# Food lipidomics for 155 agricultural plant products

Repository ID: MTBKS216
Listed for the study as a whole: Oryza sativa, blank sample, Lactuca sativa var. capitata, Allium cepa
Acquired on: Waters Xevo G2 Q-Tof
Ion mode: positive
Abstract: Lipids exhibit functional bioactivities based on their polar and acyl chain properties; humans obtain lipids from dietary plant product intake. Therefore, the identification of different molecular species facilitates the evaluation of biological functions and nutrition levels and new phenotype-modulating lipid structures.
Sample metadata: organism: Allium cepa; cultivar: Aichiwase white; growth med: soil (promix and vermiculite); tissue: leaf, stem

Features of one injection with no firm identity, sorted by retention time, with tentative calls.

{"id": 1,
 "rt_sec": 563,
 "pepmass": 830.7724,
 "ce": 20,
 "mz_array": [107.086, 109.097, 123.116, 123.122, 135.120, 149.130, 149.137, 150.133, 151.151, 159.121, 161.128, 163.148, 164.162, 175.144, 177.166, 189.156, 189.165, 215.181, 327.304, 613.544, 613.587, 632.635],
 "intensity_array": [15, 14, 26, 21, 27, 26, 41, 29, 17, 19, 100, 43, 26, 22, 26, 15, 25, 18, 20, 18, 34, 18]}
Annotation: Tentative composition C57H100NO2+. This scan alone may not settle the call. Much of the strong signal is not assigned to this ion.

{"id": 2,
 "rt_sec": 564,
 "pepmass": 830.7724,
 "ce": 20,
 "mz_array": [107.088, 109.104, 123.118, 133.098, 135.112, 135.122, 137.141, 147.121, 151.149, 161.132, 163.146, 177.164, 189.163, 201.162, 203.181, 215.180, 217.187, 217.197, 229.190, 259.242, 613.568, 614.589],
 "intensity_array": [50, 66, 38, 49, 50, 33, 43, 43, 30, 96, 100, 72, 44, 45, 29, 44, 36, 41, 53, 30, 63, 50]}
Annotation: Tentative composition C57H100NO2+. This scan alone may not settle the call. Much of the strong signal is not assigned to this ion.

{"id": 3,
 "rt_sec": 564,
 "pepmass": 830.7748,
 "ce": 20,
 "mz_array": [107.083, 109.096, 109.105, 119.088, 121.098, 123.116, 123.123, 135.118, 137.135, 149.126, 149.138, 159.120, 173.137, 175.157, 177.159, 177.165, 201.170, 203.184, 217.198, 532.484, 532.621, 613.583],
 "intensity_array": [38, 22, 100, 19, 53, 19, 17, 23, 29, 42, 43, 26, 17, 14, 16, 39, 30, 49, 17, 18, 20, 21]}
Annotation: Tentative composition C57H100NO2+. This scan alone may not settle the call. Much of the strong signal is not assigned to this ion.

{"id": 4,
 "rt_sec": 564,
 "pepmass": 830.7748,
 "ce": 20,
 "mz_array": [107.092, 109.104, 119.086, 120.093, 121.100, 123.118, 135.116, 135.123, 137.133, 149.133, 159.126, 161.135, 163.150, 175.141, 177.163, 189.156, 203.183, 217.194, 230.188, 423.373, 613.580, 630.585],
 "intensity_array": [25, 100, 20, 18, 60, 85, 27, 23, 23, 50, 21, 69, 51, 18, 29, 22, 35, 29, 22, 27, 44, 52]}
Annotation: Tentative composition C57H100NO2+. This scan alone may not settle the call. Much of the strong signal is not assigned to this ion.

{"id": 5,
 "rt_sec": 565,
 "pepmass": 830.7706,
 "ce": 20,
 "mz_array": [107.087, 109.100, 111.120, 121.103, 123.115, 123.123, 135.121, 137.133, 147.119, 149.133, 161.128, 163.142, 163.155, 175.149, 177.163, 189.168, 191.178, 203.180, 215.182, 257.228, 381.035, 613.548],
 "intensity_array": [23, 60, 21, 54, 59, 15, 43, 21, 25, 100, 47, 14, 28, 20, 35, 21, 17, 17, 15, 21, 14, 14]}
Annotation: Tentative composition C57H100NO2+. This scan alone may not settle the call. Much of the strong signal is not assigned to this ion.

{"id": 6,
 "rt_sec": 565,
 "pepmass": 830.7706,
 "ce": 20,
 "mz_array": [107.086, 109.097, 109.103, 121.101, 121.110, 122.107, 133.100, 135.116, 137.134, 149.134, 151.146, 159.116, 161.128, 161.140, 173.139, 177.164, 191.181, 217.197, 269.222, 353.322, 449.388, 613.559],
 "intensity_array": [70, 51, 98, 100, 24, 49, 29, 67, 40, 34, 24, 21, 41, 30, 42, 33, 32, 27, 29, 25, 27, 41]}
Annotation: Tentative composition C57H100NO2+. This scan alone may not settle the call.

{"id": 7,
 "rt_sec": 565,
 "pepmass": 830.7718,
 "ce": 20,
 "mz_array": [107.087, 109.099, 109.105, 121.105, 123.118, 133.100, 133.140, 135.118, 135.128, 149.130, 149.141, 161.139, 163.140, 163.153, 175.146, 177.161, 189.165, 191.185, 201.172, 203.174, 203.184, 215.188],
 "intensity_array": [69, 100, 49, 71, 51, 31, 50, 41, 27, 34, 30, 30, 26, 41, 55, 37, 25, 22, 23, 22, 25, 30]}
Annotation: Tentative composition C57H100NO2+. This scan alone may not settle the call. Much of the strong signal is not assigned to this ion.

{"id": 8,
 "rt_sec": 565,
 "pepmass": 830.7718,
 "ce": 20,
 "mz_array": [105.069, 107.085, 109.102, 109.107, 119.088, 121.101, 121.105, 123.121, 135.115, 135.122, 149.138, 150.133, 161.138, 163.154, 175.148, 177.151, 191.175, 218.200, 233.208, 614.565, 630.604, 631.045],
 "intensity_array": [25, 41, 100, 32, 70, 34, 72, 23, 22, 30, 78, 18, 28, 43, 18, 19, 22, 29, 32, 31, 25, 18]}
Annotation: Tentative composition C57H100NO2+. This scan alone may not settle the call. Much of the strong signal is not assigned to this ion.

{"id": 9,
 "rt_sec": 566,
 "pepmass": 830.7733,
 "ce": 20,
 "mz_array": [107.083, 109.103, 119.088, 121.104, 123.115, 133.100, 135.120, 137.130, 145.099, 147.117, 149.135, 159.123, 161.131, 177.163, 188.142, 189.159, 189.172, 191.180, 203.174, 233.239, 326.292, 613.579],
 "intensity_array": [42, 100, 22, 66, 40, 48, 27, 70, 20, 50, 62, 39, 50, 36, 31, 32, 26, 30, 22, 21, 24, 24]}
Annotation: Tentative composition C57H100NO2+. This scan alone may not settle the call. Much of the strong signal is not assigned to this ion.

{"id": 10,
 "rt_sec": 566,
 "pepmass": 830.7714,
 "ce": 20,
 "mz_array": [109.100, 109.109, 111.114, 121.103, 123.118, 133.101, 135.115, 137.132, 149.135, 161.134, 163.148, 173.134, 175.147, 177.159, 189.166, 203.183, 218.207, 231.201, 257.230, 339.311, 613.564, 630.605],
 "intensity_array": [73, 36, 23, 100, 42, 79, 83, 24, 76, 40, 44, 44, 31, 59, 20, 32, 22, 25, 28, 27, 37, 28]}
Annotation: Tentative composition C57H100NO2+. This scan alone may not settle the call. Much of the strong signal is not assigned to this ion.

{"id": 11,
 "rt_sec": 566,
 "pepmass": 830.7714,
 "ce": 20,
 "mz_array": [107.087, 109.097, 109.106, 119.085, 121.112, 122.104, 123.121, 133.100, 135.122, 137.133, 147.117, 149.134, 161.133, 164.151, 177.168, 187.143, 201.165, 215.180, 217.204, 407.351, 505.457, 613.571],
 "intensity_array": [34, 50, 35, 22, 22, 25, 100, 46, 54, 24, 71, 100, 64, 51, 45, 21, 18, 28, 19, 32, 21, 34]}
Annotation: Tentative composition C57H100NO2+. This scan alone may not settle the call.

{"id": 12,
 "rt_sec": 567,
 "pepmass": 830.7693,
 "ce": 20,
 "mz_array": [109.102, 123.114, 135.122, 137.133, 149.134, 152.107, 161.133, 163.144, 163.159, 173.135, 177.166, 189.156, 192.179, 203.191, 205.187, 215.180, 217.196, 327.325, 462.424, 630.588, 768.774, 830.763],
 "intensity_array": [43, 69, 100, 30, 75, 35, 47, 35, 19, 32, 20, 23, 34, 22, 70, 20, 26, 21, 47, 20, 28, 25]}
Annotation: Tentative composition C57H100NO2+. This scan alone may not settle the call. Much of the strong signal is not assigned to this ion.

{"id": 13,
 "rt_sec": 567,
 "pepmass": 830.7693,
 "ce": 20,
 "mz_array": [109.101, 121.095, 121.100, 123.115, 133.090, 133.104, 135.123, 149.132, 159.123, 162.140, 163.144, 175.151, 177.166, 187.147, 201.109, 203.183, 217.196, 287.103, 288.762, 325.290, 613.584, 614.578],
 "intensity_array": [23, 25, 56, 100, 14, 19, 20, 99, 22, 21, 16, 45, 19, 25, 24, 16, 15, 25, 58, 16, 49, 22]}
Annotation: Tentative composition C57H100NO2+. This scan alone may not settle the call. Much of the strong signal is not assigned to this ion.

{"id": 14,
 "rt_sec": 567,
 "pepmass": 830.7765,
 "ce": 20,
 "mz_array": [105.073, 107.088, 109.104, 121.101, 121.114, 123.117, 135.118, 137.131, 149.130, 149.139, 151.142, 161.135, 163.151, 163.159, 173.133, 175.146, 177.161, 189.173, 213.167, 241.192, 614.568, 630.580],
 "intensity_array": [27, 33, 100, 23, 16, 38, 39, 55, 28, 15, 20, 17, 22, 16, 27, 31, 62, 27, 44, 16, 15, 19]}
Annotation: Tentative composition C57H100NO2+. This scan alone may not settle the call. Much of the strong signal is not assigned to this ion.

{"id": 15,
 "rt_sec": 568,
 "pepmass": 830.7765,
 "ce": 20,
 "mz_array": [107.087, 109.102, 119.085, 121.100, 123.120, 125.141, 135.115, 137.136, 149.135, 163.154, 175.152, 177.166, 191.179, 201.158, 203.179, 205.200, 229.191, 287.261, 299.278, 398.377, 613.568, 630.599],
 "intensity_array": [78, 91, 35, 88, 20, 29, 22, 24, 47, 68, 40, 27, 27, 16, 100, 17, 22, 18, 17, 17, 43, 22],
 "annotation": ["", "C8H13+", "C9H11+", "C9H13+", "", "", "", "", "", "", "", "", "C14H23+", "", "C15H23+", "", "", "", "", "C28H48N+", "C45H73+", "C45H76N+"]}
Annotation: Tentative composition C57H100NO2+. This scan alone may not settle the call. Estimated probability 0.72.

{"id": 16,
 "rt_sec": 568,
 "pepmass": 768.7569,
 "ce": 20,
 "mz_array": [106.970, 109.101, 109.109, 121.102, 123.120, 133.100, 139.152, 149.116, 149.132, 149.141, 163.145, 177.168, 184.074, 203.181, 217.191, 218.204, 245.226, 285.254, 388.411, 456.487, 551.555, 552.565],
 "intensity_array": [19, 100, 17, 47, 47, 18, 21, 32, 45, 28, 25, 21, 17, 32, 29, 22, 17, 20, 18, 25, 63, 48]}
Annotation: Tentative composition C52H98NO2+.

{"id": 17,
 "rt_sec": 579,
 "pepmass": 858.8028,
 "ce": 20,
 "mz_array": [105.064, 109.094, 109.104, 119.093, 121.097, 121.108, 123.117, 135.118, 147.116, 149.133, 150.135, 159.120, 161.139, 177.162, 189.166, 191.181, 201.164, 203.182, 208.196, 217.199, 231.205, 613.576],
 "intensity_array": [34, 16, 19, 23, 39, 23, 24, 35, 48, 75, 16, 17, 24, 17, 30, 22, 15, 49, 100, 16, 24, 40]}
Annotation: Small ions: 161.139 C6H17N4O+, 149.133 C11H17+, 135.118 C10H15+, 123.117 C9H15+, 121.097 C4H13N2O2+.

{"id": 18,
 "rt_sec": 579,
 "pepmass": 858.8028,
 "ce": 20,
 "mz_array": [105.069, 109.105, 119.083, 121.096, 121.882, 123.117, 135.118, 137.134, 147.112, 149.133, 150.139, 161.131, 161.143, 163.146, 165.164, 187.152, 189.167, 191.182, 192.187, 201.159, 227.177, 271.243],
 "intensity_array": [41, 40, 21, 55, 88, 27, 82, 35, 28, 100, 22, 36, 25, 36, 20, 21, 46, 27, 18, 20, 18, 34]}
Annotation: Small ions: 165.164 C12H21+, 149.133 C11H17+, 147.112 C6H15N2O2+, 135.118 C10H15+, 123.117 C9H15+, 121.096 C4H13N2O2+.

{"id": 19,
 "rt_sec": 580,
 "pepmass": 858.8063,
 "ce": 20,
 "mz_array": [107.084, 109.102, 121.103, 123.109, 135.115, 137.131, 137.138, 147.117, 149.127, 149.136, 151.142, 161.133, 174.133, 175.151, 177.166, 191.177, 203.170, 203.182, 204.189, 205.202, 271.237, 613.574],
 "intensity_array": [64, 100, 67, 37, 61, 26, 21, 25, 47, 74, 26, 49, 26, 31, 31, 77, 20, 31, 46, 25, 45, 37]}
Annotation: Small ions: 161.133 C12H17+, 149.127 C6H17N2O2+, 147.117 C11H15+, 109.102 C8H13+.

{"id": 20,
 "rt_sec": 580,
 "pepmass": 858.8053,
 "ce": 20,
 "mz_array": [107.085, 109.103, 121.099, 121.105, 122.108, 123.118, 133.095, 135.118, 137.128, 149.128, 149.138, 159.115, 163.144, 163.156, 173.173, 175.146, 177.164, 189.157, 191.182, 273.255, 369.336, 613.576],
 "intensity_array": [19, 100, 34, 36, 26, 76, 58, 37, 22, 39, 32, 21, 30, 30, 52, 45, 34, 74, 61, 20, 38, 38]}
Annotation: Small ions: 163.156 C6H19N4O+, 163.144 C7H19N2O2+, 135.118 C10H15+, 123.118 C9H15+, 107.085 C8H11+.

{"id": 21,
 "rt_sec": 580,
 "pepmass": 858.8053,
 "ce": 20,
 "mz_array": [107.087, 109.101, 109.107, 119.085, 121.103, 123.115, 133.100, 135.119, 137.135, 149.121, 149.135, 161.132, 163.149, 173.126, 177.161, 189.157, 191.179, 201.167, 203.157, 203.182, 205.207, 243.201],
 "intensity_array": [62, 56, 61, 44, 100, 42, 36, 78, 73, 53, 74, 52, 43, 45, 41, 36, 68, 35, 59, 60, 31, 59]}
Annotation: Small ions: 163.149 C12H19+.

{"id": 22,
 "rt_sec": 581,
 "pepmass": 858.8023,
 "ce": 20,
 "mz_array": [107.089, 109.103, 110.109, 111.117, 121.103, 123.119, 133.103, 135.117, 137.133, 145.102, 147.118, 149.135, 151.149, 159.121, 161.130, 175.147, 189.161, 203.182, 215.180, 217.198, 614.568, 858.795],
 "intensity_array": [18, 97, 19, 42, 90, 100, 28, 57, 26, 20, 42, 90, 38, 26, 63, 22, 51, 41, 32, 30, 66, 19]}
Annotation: Small ions: 151.149 C11H19+, 145.102 C11H13+, 137.133 C10H17+, 135.117 C10H15+, 111.117 C8H15+.
